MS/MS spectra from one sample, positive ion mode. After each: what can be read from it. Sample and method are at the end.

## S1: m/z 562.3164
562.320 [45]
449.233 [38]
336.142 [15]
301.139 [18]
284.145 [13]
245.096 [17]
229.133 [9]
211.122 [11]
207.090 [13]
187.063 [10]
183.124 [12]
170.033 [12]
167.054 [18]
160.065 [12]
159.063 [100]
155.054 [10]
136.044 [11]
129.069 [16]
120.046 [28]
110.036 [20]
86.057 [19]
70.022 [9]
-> Formula: undetermined. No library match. It comes off at 209 s.

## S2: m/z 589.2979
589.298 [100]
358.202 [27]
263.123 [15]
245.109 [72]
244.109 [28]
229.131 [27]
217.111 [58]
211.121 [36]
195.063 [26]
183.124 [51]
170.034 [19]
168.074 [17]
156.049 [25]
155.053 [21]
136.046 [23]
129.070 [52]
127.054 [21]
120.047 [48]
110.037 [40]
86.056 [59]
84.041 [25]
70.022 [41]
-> Low-mass fragments fit 127.054 C10H7+. Formula: undetermined. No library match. It comes off at 220 s.

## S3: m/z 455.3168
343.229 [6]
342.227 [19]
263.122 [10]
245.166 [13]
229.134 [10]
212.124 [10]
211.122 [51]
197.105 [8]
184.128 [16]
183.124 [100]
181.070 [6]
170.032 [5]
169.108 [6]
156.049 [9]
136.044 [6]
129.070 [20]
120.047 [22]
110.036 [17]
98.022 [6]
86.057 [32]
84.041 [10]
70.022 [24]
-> Low-mass fragments fit 169.108 C7H13N4O+. Formula: undetermined. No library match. It comes off at 189 s.

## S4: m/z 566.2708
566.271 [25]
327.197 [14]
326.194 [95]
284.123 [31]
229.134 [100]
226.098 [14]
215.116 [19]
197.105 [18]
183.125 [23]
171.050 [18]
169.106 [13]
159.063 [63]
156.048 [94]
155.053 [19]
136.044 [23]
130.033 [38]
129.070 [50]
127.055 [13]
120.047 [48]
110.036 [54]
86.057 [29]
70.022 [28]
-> Low-mass fragments fit 127.055 C10H7+. Formula: undetermined. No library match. It comes off at 176 s.

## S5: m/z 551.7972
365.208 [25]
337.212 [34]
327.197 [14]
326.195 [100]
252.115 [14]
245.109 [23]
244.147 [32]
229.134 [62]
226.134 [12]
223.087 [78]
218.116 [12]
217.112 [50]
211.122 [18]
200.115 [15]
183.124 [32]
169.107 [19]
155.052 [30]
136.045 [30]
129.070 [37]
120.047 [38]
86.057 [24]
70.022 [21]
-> Formula: undetermined. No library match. It comes off at 180 s.

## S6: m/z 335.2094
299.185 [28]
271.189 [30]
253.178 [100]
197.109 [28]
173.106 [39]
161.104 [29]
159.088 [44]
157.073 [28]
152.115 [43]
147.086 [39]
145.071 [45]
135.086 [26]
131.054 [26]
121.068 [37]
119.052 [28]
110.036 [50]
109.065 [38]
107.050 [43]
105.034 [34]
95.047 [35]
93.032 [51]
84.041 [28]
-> Low-mass fragments fit 107.050 C7H7O+. Formula: undetermined. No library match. It comes off at 225 s.

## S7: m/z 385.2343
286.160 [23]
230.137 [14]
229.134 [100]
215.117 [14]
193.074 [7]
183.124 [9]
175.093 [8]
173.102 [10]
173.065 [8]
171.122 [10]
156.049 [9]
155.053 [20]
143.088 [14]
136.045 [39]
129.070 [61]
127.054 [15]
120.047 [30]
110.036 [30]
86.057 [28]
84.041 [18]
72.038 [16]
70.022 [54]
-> Low-mass fragments fit 127.054 C10H7+. Formula: undetermined. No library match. It comes off at 156 s.

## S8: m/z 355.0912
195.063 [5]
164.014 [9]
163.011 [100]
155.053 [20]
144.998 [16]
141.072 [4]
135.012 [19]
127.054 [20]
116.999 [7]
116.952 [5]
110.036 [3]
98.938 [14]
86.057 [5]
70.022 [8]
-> Low-mass fragments fit 127.054 C10H7+. Candidate ion formulas, none certain: C16H14F3N2O4+ (score 0.15, explains 66%). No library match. It comes off at 99 s.

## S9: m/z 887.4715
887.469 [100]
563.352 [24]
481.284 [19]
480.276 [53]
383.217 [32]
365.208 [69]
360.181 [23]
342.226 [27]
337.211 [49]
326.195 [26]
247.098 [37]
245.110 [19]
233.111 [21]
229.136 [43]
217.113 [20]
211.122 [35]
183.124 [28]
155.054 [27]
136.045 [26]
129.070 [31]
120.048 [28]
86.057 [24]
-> Formula: undetermined. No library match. It comes off at 204 s.

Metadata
Sample origin: Paenibacillus
Acquired on: impact HD
Preparation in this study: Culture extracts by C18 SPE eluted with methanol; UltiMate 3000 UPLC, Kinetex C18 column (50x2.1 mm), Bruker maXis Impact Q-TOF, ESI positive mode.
Time: 96 h
Medium: Nutrient Broth
Treatment: coffee extract
Material: bacterial culture extract
Project: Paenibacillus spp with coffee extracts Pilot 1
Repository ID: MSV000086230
